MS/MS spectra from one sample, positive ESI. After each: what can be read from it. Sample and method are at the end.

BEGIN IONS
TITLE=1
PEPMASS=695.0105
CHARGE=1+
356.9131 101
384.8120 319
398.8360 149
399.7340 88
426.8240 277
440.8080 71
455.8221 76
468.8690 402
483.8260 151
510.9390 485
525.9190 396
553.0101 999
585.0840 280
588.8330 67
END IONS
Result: Likely inorganic or metal-containing ion. Confidence 0.65. It comes off at 48.7 min.

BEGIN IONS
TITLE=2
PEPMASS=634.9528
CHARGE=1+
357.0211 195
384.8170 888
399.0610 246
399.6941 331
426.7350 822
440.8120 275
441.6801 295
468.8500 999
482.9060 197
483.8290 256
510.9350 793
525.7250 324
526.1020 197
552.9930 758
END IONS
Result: Likely inorganic or metal-containing ion. Confidence 0.65. It comes off at 48.7 min.

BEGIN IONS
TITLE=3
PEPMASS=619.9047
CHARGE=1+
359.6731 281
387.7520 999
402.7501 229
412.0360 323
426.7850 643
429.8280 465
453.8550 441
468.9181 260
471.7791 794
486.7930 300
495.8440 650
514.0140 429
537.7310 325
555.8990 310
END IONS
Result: Likely inorganic or metal-containing ion. Confidence 0.65. It comes off at 48.7 min.

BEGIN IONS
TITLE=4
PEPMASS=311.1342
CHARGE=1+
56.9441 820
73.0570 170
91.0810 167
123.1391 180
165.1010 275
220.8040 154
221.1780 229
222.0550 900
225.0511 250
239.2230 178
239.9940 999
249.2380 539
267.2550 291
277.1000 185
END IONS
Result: Likely siloxane background ion. This scan alone may not settle the call. Confidence 0.93. It comes off at 48.7 min.

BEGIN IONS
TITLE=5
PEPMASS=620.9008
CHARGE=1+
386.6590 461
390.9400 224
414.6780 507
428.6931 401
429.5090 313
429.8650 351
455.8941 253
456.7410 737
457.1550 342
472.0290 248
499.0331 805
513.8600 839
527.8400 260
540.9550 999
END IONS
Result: Likely inorganic or metal-containing ion. Confidence 0.65. It comes off at 48.7 min.

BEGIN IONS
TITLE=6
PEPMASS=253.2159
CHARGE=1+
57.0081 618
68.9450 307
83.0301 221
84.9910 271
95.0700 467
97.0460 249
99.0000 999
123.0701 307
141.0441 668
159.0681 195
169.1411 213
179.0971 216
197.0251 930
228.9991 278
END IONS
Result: No annotation. It comes off at 48.7 min.

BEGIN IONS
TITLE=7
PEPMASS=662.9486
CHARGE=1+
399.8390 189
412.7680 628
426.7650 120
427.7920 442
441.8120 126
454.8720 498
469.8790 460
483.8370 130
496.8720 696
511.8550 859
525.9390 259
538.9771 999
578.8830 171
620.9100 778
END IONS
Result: Likely inorganic or metal-containing ion. Confidence 0.65. It comes off at 48.7 min.

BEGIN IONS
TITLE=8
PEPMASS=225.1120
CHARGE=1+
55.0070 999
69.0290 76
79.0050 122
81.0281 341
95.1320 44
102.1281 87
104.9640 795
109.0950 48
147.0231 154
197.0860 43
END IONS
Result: The ion is C12H17O4+. This scan alone may not settle the call. Some main peaks are unassigned, so the spectrum may be mixed. It comes off at 48.7 min.

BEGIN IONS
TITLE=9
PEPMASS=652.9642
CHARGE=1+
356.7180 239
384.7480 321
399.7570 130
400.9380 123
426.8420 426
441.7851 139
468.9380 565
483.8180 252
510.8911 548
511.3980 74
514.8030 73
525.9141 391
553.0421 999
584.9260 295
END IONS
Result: Likely inorganic or metal-containing ion. Confidence 0.65. It comes off at 48.7 min.

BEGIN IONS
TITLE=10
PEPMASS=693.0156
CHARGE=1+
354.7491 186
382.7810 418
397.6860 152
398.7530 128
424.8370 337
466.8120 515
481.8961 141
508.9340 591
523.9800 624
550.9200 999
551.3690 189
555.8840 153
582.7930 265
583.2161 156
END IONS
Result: Likely inorganic or metal-containing ion. Confidence 0.65. It comes off at 48.7 min.

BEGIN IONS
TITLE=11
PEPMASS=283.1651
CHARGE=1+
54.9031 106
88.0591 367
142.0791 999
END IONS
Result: Best ion formula, uncertain: C14H23N2O4+. This scan alone may not settle the call. It comes off at 48.7 min.

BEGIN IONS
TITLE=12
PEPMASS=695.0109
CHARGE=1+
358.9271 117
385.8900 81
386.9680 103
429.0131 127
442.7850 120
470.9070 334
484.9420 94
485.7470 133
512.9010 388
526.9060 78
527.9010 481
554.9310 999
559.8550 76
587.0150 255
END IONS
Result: Likely inorganic or metal-containing ion. Confidence 0.65. It comes off at 48.8 min.

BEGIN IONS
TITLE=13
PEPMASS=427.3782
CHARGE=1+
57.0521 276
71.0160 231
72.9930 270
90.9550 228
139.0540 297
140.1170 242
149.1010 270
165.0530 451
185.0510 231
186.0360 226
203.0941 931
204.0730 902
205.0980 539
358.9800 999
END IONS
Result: The ion is C26H51O4+. This scan alone may not settle the call. Some main peaks are unassigned, so the spectrum may be mixed. It comes off at 48.8 min.

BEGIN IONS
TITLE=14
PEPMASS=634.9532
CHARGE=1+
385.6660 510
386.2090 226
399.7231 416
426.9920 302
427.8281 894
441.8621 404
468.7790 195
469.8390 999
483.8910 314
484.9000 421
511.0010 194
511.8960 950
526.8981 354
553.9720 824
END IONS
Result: Likely inorganic or metal-containing ion. Confidence 0.65. It comes off at 48.8 min.

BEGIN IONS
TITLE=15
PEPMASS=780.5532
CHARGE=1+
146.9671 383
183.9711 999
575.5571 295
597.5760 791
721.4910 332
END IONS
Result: Best ion formula, uncertain: C44H79NO8P+. Some main peaks are unassigned, so the spectrum may be mixed. It comes off at 48.8 min.

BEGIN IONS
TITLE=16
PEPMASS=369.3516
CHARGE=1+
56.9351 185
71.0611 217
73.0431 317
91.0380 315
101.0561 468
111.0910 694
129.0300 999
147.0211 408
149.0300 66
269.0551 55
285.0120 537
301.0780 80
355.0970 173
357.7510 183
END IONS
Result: Best ion formula, uncertain: C27H45+. Possibly formed in the source. Some main peaks are unassigned, so the spectrum may be mixed. It comes off at 48.8 min.

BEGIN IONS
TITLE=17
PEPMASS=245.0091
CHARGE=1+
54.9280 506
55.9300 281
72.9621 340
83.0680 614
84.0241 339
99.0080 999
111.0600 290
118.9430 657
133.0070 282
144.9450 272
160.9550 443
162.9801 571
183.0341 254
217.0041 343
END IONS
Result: No annotation. It comes off at 48.8 min.

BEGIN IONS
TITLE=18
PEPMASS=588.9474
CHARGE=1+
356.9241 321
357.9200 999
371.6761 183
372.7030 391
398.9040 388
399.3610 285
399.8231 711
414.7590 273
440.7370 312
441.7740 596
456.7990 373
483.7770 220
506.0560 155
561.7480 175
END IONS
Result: Likely inorganic or metal-containing ion. Confidence 0.65. It comes off at 48.8 min.

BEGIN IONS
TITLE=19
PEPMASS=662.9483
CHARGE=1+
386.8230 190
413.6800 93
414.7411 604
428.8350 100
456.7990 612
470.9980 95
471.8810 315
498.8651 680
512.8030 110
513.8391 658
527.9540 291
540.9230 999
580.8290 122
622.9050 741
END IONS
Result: Likely inorganic or metal-containing ion. Confidence 0.65. It comes off at 48.8 min.

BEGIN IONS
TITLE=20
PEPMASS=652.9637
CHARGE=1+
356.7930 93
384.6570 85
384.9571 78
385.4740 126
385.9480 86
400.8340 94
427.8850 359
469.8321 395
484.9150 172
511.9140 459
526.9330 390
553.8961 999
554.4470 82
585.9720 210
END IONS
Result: Likely inorganic or metal-containing ion. Confidence 0.65. It comes off at 48.8 min.

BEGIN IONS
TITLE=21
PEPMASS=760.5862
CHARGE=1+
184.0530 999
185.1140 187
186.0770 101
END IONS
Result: The ion is C42H83NO8P+. This scan alone may not settle the call. It comes off at 48.8 min.

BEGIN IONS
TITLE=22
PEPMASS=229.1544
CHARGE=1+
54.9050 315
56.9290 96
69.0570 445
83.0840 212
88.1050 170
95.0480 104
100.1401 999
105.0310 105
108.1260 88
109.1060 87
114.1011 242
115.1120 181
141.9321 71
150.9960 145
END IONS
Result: Best ion formula, uncertain: C11H21N2O3+. This scan alone may not settle the call. It comes off at 48.8 min.

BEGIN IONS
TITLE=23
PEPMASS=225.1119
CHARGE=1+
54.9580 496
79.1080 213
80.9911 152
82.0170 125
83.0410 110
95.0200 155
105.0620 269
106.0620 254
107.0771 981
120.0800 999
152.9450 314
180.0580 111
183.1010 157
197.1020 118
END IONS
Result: Losses from the precursor: C2H2O to 183.1010. It comes off at 48.8 min.

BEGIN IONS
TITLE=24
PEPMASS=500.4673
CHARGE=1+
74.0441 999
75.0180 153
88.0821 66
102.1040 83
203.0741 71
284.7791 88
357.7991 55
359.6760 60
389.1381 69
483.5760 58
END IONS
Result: Best ion formula, uncertain: C30H62NO4+. Some main peaks are unassigned, so the spectrum may be mixed. It comes off at 48.8 min.

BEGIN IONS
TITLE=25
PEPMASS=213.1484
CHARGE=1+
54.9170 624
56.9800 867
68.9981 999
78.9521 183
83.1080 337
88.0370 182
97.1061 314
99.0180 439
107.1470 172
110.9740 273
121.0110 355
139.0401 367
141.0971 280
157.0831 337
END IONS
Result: No confident match or formula. It comes off at 48.8 min.

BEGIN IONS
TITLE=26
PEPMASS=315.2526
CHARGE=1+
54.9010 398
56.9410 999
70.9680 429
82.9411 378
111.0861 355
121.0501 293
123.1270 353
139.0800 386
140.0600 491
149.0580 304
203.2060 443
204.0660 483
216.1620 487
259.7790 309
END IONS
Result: Best ion formula, uncertain: C18H35O4+. This spectrum alone may not be enough to confirm it. Some main peaks are unassigned, so the spectrum may be mixed. It comes off at 48.8 min.

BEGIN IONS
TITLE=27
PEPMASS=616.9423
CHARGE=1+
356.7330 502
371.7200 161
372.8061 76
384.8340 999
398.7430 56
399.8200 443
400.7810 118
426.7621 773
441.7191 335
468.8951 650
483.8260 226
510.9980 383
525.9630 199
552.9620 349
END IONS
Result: Likely inorganic or metal-containing ion. Confidence 0.65. It comes off at 48.8 min.

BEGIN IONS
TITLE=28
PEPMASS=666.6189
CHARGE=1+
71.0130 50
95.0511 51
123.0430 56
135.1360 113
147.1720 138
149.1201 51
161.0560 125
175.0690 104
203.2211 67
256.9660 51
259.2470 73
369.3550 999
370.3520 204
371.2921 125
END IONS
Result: Fragments: 371.2921 C25H39O2+, 123.0430 C7H7O2+, 71.0130 C3H3O2+. Best ion formula, uncertain: C45H80NO2+. It comes off at 48.8 min.

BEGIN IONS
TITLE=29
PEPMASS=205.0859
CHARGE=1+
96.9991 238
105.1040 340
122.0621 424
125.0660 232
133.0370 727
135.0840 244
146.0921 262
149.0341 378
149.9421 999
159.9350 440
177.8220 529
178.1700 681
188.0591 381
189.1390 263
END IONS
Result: Losses from the precursor: NH3 to 188.0591. It comes off at 48.8 min.

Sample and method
Species: Homo sapiens
MS platform: Orbitrap Eclipse
Method: MS/MS in quadrupole linear ion trap
Material: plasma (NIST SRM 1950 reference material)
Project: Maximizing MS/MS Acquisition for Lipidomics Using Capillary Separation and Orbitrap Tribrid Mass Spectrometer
